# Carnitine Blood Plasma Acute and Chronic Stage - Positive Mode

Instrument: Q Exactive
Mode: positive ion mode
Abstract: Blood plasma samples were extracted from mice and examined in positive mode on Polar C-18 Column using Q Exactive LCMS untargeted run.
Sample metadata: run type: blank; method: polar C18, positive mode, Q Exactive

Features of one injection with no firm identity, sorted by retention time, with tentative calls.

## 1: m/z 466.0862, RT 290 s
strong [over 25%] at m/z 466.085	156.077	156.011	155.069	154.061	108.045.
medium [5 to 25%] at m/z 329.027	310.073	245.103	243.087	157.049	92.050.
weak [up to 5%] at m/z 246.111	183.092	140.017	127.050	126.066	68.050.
Assigned ions: 329.027 C12H13N2O5S2+, 156.077 C6H10N3O2+, 156.011 C6H6NO2S+, 154.061 C6H8N3O2+, 108.045 C6H6NO+, 92.050 C6H6N+. [M+H]+ of C18H19N5O6S2; best candidate, uncertain: COc1cc(NS(=O)(=O)c2ccc(NS(=O)(=O)c3ccc(N)cc3)cc2)nc(OC)n1. Likely class: Benzene and substituted derivatives.
Candidates for C18H19N5O6S2 [M+H]+, with the chance of each: COc1cc(NS(=O)(=O)c2ccc(NS(=O)(=O)c3ccc(N)cc3)cc2)nc(OC)n1 65%; COc1ncnc(NS(=O)(=O)c2ccc(NS(=O)(=O)c3ccc(N)cc3)cc2)c1OC 8%; not listed 27%

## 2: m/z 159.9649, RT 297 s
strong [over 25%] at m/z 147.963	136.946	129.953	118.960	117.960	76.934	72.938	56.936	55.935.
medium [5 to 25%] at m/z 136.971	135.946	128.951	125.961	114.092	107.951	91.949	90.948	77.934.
Reads as inorganic or metal-containing ion.

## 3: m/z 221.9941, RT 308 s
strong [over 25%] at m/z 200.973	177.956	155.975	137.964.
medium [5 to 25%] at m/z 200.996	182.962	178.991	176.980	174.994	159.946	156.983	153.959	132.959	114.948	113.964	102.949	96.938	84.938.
Reads as inorganic or metal-containing ion.

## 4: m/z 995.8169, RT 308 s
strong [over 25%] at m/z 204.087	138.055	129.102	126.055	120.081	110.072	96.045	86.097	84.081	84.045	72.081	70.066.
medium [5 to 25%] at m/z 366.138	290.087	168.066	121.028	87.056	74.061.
By mass alone: 120.081 C8H10N+, 86.097 C5H12N+, 84.081 C5H10N+, 84.045 C4H6NO+, 70.066 C4H8N+. Possible markers: 120.081 (phenylalanine immonium), 86.097 (leucine or isoleucine immonium), 84.081 (lysine or pipecolate immonium). No formula scored well. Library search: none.

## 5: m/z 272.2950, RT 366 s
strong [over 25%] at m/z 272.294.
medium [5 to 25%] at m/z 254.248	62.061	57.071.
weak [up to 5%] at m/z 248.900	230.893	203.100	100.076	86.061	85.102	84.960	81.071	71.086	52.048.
Fragments: 62.061 C2H8NO+, 57.071 C4H9+. Ion C17H38NO+, likely [M+H]+ of C17H37NO; structure open.
Candidates for C17H37NO [M+H]+, with the chance of each: CCCCCCCCCCCCCC(C)NCCO (in silico) 12%; 2-pentadecoxyethanamine, CCCCCCCCCCCCCCCOCCN 10%; not listed 78%

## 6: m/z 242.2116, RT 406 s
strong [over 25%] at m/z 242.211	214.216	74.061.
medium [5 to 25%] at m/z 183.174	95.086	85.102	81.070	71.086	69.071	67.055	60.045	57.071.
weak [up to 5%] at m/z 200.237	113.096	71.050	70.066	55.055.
Mass differences fit CO to 214.216. Fragments: 183.174 C12H23O+, 95.086 C7H11+, 81.070 C6H9+, 74.061 C3H8NO+, 60.045 C2H6NO+, 57.071 C4H9+. Composition C14H28NO2+; not identified further.

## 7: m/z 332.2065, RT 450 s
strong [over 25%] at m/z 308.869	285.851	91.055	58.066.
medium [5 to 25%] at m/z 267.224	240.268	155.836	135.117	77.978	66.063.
By mass alone: 135.117 C10H15+, 91.055 C7H7+, 58.066 C3H8N+. Possible markers: 91.055 (benzyl or tropylium). No formula scored well. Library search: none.

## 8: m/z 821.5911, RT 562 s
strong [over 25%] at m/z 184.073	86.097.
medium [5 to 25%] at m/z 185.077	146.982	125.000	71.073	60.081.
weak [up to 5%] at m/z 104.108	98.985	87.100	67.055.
By mass alone: 86.097 C5H12N+, 60.081 C3H10N+. No formula scored well. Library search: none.

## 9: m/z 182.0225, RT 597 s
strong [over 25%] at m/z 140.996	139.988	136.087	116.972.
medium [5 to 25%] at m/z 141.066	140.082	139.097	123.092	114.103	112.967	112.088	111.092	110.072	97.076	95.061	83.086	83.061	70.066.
By mass alone: 70.066 C4H8N+. Possible markers: 70.066 (proline immonium). No formula scored well. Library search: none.
